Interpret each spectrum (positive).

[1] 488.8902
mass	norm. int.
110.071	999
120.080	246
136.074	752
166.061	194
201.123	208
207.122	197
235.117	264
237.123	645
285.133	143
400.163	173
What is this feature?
Unknown. Retention time: 200 s.

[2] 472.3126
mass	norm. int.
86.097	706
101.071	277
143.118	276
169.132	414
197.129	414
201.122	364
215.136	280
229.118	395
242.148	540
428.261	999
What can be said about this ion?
Ion C22H42N5O6+, likely [M+H]+ of C22H41N5O6; structure open. Confidence 0.86. Retention time: 201 s.
Fragment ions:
- 86.097 C5H12N+
- 101.071 C4H9N2O+
- 143.118 C7H15N2O+
- 197.129 C10H17N2O2+
- 201.122 C9H17N2O3+
- 229.118 C10H17N2O4+
- 242.148 C11H20N3O3+
- 428.261 C20H36N4O6+•

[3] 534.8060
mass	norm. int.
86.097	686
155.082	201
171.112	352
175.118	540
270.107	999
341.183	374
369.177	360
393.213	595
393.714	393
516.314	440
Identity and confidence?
Fragments with one fitting formula: 86.097 C5H12N+. Retention time: 206 s.

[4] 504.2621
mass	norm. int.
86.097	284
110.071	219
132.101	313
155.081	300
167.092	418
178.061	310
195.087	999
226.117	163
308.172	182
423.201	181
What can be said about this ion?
Fragments with one fitting formula: 155.081 C7H11N2O2+, 132.101 C6H14NO2+, 110.071 C5H8N3+, 86.097 C5H12N+. Retention time: 207 s.

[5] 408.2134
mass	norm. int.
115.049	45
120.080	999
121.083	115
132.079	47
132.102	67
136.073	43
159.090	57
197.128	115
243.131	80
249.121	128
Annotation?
Tentatively Phe-Ile-Glu, CCC(C)C(NC(=O)C(N)Cc1ccccc1)C(=O)NC(CCC(=O)O)C(=O)O or a related isomer (C20H29N3O6, [M+H]+). Confidence 0.52. Retention time: 207 s.
Fragment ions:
- 115.049 C4H7N2O2+
- 159.090 C10H11N2+
- 197.128 C10H17N2O2+

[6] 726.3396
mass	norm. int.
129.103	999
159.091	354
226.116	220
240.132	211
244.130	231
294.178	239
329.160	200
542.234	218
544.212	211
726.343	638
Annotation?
Fragments with one fitting formula: 159.091 C10H11N2+. Retention time: 208 s.

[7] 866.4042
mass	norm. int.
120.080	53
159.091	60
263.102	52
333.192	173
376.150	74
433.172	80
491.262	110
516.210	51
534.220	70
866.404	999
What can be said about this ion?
Best ion formula, uncertain: C41H56N9O12+. Confidence 0.64. Retention time: 209 s.
Fragment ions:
- 159.091 C10H11N2+
- 263.102 C13H15N2O4+
- 333.192 C17H25N4O3+
- 433.172 C21H21N8O3+
- 866.404 precursor

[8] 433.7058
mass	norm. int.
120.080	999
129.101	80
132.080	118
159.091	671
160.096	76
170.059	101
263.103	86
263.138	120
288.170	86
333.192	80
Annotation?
Fragments with one fitting formula: 159.091 C10H11N2+, 132.080 C9H10N+. Retention time: 209 s.

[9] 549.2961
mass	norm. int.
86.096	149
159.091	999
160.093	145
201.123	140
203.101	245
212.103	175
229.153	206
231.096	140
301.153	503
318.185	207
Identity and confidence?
Fragments with one fitting formula: 159.091 C10H11N2+, 86.096 C5H12N+. Retention time: 210 s.

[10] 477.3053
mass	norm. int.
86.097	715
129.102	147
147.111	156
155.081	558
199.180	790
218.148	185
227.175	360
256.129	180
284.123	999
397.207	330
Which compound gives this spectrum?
Fragments with one fitting formula: 155.081 C7H11N2O2+, 129.102 C6H13N2O+, 86.097 C5H12N+. Candidate ion formulas, none certain: C25H41N4O5+ (65% of fragment height). Retention time: 213 s.

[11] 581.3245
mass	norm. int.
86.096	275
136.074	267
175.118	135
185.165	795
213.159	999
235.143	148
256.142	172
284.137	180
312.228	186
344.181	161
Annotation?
Fragments with one fitting formula: 86.096 C5H12N+. Retention time: 213 s.

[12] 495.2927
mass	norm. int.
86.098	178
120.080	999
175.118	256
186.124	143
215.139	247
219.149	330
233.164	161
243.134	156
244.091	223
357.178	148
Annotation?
No annotation. Retention time: 214 s.

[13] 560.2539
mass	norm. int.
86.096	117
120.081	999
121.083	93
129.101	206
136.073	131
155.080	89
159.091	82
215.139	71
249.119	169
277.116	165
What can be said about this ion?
Fragments with one fitting formula: 159.091 C10H11N2+, 86.096 C5H12N+. Retention time: 216 s.

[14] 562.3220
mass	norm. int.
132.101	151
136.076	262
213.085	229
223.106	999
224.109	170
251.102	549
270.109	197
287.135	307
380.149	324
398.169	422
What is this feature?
Ion C28H44N5O7+, likely [M+H]+ of C28H43N5O7; structure open. This scan alone may not settle the call. Confidence 0.90. Retention time: 222 s.
Fragment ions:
- 132.101 C6H14NO2+
- 136.076 C8H10NO+
- 213.085 C7H11N5O3+•
- 251.102 C12H15N2O4+
- 270.109 C13H18O6+•

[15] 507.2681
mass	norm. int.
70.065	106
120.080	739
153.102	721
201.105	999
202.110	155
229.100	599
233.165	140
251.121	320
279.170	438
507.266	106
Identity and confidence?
Fragments with one fitting formula: 153.102 C8H13N2O+, 70.065 C4H8N+. Retention time: 226 s.

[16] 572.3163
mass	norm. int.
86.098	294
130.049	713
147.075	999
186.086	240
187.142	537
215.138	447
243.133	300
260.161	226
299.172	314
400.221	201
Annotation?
Fragments with one fitting formula: 147.075 C5H11N2O3+, 130.049 C5H8NO3+. Retention time: 228 s.

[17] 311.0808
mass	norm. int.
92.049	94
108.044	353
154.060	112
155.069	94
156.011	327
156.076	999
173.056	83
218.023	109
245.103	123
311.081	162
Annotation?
[M+H]+ of C12H14N4O4S, probably Sulfadimethoxine, COc1cc(NS(=O)(=O)c2ccc(N)cc2)nc(OC)n1. Confidence 0.79. Retention time: 234 s.
Possible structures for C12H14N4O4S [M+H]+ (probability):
- Sulfadimethoxine, COc1cc(NS(=O)(=O)c2ccc(N)cc2)nc(OC)n1 0.79
- sulphamoprine, COc1cc(OC)nc(NS(=O)(=O)c2ccc(N)cc2)n1 0.09
- Sulfadoxine, COc1ncnc(NS(=O)(=O)c2ccc(N)cc2)c1OC 0.05
- not listed 0.07
Fragment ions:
- 92.049 C6H6N+ (piece *c1ccc(N)cc1)
- 108.044 C6H6NO+
- 154.060 C6H8N3O2+ (piece *Nc1cc(OC)nc(OC)n1)
- 156.011 C6H6NO2S+ (piece *S(=O)(=O)c1ccc(N)cc1)
- 156.076 C6H10N3O2+ (piece *Nc1cc(OC)nc(OC)n1)
- 173.056 C6H9N2O4+ (C6H6N2S lost)
- 218.023 C6H8N3O4S+ (piece *S(=O)(=O)Nc1cc(OC)nc(OC)n1)
- 245.103 C12H13N4O2+ (H2O2S lost)
- 311.081 precursor

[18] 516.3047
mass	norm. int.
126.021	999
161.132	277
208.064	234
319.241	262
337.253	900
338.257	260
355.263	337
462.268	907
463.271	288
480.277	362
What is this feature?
Fragments with one fitting formula: 161.132 C12H17+. Retention time: 238 s.

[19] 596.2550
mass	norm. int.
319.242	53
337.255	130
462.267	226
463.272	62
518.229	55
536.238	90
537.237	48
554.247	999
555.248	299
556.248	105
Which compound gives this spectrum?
Ion formula C26H46NO10S2+; adduct and structure open. This scan alone may not settle the call. Retention time: 238 s.

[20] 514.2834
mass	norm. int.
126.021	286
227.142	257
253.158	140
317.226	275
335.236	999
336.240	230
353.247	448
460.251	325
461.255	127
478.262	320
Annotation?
[M+H]+ of C26H43NO7S, probably 7-oxo-taurodeoxycholate, CC(CCC(=O)NCCS(=O)(=O)O)C1CCC2C3C(=O)CC4CC(O)CCC4(C)C3CC(O)C12C. Confidence 0.70. Retention time: 247 s.
Possible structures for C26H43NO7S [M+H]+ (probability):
- 7-oxo-taurodeoxycholate, CC(CCC(=O)NCCS(=O)(=O)O)C1CCC2C3C(=O)CC4CC(O)CCC4(C)C3CC(O)C12C 0.70
- not listed 0.30
Fragment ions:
- 126.021 C2H8NO3S+
- 227.142 C16H19O+
- 253.158 C18H21O+
- 317.226 C24H29+ (C2H15NO7S lost)
- 335.236 C24H31O+ (C2H13NO6S lost)
- 353.247 C24H33O2+ (C2H11NO5S lost)
- 460.251 C26H38NO4S+ (3 H2O lost)
- 478.262 C26H40NO5S+ (2 H2O lost)

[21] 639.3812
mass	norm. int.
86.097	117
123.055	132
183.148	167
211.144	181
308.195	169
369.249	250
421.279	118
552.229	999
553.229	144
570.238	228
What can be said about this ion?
Fragments with one fitting formula: 123.055 C6H7N2O+. Retention time: 248 s.

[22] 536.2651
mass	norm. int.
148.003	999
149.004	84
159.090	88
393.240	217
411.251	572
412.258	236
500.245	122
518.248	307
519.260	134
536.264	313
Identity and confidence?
Tentatively CC(CCC(=O)NCCS(=O)(=O)O)C1CCC2C3C(O)CC4CC(O)CCC4(C)C3CC(=O)C12C or a related isomer (C26H43NO7S, [M+Na]+). Likely class: Steroids and steroid derivatives. Confidence 0.62. Retention time: 248 s.
Fragment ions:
- 412.258 C24H37NaO4+•
- 519.260 C26H42NNaO6S+•
- 536.264 precursor

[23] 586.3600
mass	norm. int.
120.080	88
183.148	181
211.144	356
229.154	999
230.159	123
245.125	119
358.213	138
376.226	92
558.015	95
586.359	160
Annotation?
Ion C31H48N5O6+, likely [M+H]+ of C31H47N5O6; structure open. Confidence 0.76. Retention time: 249 s.
Fragment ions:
- 183.148 C10H19N2O+
- 211.144 C11H19N2O2+
- 229.154 C11H21N2O3+
- 358.213 C22H30O4+•
- 376.226 C25H30NO2+
- 586.359 precursor

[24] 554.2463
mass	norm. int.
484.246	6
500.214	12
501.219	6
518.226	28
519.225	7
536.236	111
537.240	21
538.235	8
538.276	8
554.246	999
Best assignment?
Neutral losses: 3 H2O to 500.214. Candidate ion formulas, none certain: C27H37N3NaO8+ (67% of fragment height). Retention time: 265 s.

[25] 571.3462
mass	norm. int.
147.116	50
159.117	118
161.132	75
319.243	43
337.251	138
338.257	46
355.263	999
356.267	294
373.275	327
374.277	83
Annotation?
Ion C30H51O10+, likely [M+H]+ of C30H50O10; structure open. Some main peaks are unassigned, so the spectrum may be mixed. Retention time: 267 s.

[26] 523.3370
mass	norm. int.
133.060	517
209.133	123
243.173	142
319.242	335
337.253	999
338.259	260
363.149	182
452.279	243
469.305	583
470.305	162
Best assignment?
Ion formula C28H47N2O7+; adduct and structure open. This scan alone may not settle the call. Retention time: 272 s.

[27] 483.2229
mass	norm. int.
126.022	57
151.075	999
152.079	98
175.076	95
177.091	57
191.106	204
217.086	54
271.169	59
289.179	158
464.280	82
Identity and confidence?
Ion C24H35O10+, likely [M+H]+ of C24H34O10; structure open. Confidence 0.90. Retention time: 274 s.
Fragment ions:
- 151.075 C9H11O2+
- 175.076 C11H11O2+
- 177.091 C11H13O2+
- 191.106 C12H15O2+
- 217.086 C13H13O3+
- 271.169 C18H23O2+
- 289.179 C18H25O3+ (C6H10O7 lost)

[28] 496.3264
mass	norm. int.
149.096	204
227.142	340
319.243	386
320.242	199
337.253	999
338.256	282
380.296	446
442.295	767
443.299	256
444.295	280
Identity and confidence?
Ion formula C27H46NO7+; adduct and structure open. Retention time: 278 s.

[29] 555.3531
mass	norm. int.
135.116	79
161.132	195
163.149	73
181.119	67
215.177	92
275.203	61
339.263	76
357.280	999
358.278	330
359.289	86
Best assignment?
Fragments with one fitting formula: 161.132 C12H17+, 135.116 C10H15+. Retention time: 285 s.

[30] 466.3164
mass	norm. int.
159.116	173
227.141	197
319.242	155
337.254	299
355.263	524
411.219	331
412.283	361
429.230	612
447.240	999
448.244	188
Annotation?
Ion formula C26H44NO6+; adduct and structure open. Retention time: 287 s.

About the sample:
Species: Mus musculus
Mass spectrometer: impact
Method: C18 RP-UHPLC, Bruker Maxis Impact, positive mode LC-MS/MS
